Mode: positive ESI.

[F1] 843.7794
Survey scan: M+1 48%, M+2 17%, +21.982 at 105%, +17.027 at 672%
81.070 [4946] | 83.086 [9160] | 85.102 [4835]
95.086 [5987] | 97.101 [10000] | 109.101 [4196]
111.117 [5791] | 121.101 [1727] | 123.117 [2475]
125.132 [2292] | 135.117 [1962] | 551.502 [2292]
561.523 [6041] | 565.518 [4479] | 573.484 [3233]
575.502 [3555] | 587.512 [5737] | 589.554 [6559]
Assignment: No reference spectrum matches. No confident formula. Low-mass fragments fit 135.117 C10H15+, 125.132 C9H17+, 123.117 C9H15+, 121.101 C9H13+, 111.117 C8H15+, 109.101 C8H13+, 97.101 C7H13+, 95.086 C7H11+, 85.102 C6H13+, 83.086 C6H11+, 81.070 C6H9+. tR 17.7 min. CE 25.

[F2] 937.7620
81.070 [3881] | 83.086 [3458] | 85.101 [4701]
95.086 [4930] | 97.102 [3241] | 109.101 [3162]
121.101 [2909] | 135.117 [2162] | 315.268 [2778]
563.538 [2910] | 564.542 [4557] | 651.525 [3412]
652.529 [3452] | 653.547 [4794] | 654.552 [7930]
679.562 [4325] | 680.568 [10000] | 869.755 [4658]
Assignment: Ion formula probably C58H106KO6+. This ion alone may not settle the call. Confidence 0.53. The spectrum may be mixed. tR 17.7 min. CE 25.
Annotated peaks: m/z 81.070 C6H9+; m/z 83.086 C6H11+; m/z 85.101 C6H13+; m/z 95.086 C7H11+; m/z 97.102 C7H13+; m/z 109.101 C8H13+; m/z 121.101 C9H13+; m/z 135.117 C10H15+; m/z 315.268 C22H35O+; m/z 653.547 C38H78KO5+

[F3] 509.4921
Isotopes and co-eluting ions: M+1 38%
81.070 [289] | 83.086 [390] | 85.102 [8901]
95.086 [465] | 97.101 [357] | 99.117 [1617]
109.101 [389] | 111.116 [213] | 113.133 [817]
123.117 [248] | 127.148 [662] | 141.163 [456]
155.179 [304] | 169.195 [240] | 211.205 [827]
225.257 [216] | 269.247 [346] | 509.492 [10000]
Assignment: Ion formula probably C33H65O3+. Confidence 0.70. tR 17.7 min. CE 25.
Annotated peaks: m/z 83.086 C6H11+; m/z 85.102 C6H13+; m/z 95.086 C7H11+; m/z 97.101 C7H13+; m/z 99.117 C7H15+; m/z 109.101 C8H13+; m/z 113.133 C8H17+; m/z 127.148 C9H19+; m/z 141.163 C10H21+; m/z 211.205 C14H27O+; m/z 509.492 C33H65O3+ precursor

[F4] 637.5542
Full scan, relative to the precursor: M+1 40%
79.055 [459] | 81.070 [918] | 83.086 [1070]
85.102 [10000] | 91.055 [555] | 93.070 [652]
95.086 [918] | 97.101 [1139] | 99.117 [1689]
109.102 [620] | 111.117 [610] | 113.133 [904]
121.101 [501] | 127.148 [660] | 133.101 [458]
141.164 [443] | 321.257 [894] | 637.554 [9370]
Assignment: Ion formula probably C43H73O3+. Confidence 0.52. tR 17.7 min. CE 25.
Annotated peaks: m/z 79.055 C6H7+; m/z 81.070 C6H9+; m/z 83.086 C6H11+; m/z 85.102 C6H13+; m/z 91.055 C7H7+; m/z 93.070 C7H9+; m/z 95.086 C7H11+; m/z 97.101 C7H13+; m/z 99.117 C7H15+; m/z 109.102 C8H13+; m/z 111.117 C8H15+; m/z 113.133 C8H17+; m/z 121.101 C9H13+; m/z 127.148 C9H19+; m/z 133.101 C10H13+; m/z 141.164 C10H21+; m/z 321.257 C24H33+; m/z 637.554 C43H73O3+ precursor

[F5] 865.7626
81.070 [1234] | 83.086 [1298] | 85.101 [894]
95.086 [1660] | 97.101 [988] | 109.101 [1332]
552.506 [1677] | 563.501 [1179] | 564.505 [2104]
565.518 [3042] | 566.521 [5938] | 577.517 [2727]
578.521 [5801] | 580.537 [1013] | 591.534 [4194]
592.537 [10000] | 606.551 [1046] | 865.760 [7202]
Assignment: Composition C55H102NaO5+; not identified further. This ion alone may not settle the call. The spectrum may be mixed. tR 17.7 min. CE 25.

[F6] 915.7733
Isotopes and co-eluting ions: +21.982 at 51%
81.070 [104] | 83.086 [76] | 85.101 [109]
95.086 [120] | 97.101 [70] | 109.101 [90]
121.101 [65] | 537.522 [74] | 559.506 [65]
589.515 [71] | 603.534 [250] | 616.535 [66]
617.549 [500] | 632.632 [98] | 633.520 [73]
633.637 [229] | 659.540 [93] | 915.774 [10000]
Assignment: Ion formula probably C59H104NaO5+. tR 17.7 min. CE 25.
Annotated peaks: m/z 81.070 C6H9+; m/z 83.086 C6H11+; m/z 85.101 C6H13+; m/z 95.086 C7H11+; m/z 97.101 C7H13+; m/z 109.101 C8H13+; m/z 121.101 C9H13+; m/z 559.506 C35H68NaO3+; m/z 659.540 C43H72NaO3+; m/z 915.774 C59H104NaO5+ precursor

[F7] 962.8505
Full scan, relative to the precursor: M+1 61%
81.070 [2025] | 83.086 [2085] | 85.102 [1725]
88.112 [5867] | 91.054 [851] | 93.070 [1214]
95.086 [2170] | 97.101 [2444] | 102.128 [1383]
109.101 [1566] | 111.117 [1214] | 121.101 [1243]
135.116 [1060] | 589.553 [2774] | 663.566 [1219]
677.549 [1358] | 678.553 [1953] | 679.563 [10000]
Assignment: Ion formula probably C63H112NO5+. This ion alone may not settle the call. Confidence 0.59. tR 17.7 min. CE 25.
Annotated peaks: m/z 81.070 C6H9+; m/z 83.086 C6H11+; m/z 85.102 C6H13+; m/z 88.112 C5H14N+; m/z 91.054 C7H7+; m/z 93.070 C7H9+; m/z 95.086 C7H11+; m/z 97.101 C7H13+; m/z 102.128 C6H16N+; m/z 109.101 C8H13+; m/z 111.117 C8H15+; m/z 121.101 C9H13+; m/z 135.116 C10H15+; m/z 677.549 C45H73O4+

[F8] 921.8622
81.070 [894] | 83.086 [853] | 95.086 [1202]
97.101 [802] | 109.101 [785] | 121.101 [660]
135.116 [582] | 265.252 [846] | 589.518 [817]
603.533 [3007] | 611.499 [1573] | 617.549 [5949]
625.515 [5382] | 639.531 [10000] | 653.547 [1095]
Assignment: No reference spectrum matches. No confident formula. Low-mass fragments fit 135.116 C10H15+, 121.101 C9H13+, 109.101 C8H13+, 97.101 C7H13+, 95.086 C7H11+, 83.086 C6H11+, 81.070 C6H9+. The spectrum may be mixed. tR 17.7 min. CE 25.

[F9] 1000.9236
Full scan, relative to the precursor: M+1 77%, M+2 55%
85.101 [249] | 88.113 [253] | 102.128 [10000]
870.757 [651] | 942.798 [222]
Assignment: Ion formula probably C64H122NO6+. Likely class: Glycerolipids. Confidence 0.83. tR 17.7 min. CE 25.

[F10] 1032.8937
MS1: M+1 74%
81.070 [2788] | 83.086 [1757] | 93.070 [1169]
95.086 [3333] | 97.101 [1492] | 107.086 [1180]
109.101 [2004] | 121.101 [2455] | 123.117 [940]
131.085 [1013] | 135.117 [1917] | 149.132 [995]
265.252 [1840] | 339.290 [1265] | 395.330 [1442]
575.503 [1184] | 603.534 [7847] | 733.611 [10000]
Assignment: Ion formula probably C67H118NO6+. tR 17.7 min. CE 25.
Annotated peaks: m/z 81.070 C6H9+; m/z 83.086 C6H11+; m/z 93.070 C7H9+; m/z 95.086 C7H11+; m/z 97.101 C7H13+; m/z 107.086 C8H11+; m/z 109.101 C8H13+; m/z 121.101 C9H13+; m/z 123.117 C9H15+; m/z 131.085 C10H11+; m/z 135.117 C10H15+; m/z 149.132 C11H17+; m/z 265.252 C18H33O+; m/z 339.290 C21H39O3+; m/z 395.330 C28H43O+; m/z 575.503 C37H67O4+; m/z 603.534 C39H71O4+; m/z 733.611 C49H81O4+

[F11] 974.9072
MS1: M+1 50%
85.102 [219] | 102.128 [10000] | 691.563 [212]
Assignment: Ion formula probably C62H120NO6+. Likely class: Glycerolipids. A better scan would help confirm this. Confidence 0.84. tR 17.7 min. CE 25.

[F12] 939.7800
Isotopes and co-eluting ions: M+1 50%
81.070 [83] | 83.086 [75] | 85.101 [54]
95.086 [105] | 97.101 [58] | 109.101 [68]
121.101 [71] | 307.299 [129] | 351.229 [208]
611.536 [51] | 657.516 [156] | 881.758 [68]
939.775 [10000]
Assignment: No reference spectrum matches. No confident formula. Low-mass fragments fit 121.101 C9H13+, 109.101 C8H13+, 97.101 C7H13+, 95.086 C7H11+, 85.101 C6H13+, 83.086 C6H11+, 81.070 C6H9+. tR 17.7 min. CE 25.

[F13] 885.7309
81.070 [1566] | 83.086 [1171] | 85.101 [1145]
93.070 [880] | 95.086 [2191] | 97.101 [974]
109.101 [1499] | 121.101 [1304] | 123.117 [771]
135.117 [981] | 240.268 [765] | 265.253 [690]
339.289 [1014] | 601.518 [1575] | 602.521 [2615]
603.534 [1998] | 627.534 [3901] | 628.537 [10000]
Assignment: Ion formula probably C54H102KO6+. This ion alone may not settle the call. The spectrum may be mixed. tR 17.7 min. CE 25.

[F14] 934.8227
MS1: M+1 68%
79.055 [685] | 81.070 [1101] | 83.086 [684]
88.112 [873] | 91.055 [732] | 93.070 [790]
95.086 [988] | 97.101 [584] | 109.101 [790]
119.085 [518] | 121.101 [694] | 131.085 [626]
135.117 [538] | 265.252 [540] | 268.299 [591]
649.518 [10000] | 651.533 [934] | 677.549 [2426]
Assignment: Likely formula C61H104O5 ([M+NH4]+, ion C61H108NO5+). A better scan would help confirm this. Confidence 0.75. tR 17.7 min. CE 25.
Annotated peaks: m/z 79.055 C6H7+; m/z 81.070 C6H9+; m/z 83.086 C6H11+; m/z 91.055 C7H7+; m/z 93.070 C7H9+; m/z 95.086 C7H11+; m/z 97.101 C7H13+; m/z 109.101 C8H13+; m/z 119.085 C9H11+; m/z 121.101 C9H13+; m/z 131.085 C10H11+; m/z 135.117 C10H15+; m/z 265.252 C18H33O+; m/z 268.299 C18H38N+; m/z 649.518 C43H69O4+; m/z 677.549 C45H73O4+

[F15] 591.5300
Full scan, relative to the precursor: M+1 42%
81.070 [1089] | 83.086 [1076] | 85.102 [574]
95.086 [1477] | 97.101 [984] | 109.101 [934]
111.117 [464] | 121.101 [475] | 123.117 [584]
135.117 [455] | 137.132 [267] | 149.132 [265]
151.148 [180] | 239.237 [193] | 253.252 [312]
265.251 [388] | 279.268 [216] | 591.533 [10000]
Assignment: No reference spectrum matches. Formula candidates: C33H71N2O6+, score 0.15. Low-mass fragments fit 149.132 C11H17+, 137.132 C10H17+, 135.117 C10H15+, 123.117 C9H15+, 121.101 C9H13+, 111.117 C8H15+, 109.101 C8H13+, 97.101 C7H13+, 95.086 C7H11+, 85.102 C6H13+, 83.086 C6H11+, 81.070 C6H9+. tR 17.7 min. CE 25.

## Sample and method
Source: Homo sapiens
Instrument: ABI Sciex 6600 TripleTOF
Strain: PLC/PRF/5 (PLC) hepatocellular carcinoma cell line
Material: Cultured cells
Genotype: wild type
Sample: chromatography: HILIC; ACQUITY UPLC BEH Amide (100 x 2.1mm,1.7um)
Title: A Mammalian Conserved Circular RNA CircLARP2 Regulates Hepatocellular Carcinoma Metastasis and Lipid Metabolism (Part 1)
